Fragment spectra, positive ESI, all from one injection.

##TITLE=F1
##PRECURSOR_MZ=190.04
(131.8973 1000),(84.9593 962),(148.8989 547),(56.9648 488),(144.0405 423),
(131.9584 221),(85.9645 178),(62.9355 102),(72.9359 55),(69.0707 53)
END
Likely inorganic or metal-containing ion. This scan alone may not settle the call. Elutes at 200 s.

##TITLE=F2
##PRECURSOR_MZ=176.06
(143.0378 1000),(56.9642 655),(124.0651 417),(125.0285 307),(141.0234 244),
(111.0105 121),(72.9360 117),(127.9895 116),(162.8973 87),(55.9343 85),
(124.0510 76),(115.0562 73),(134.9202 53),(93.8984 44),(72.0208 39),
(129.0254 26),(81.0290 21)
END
Probably not a sample metabolite as such: calcium adduct ion, CaC8H12N2+. Elutes at 200 s.

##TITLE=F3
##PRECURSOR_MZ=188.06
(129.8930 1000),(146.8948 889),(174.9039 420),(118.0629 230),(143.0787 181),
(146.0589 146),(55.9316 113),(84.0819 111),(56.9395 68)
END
Likely inorganic or metal-containing ion. Elutes at 200 s.

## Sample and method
Organism or sample type: Mus musculus
Instrument: ABI Sciex 5600 TripleTOF
Sample metadata: genotype: wild type; material: serum; treatment: PCB126
Data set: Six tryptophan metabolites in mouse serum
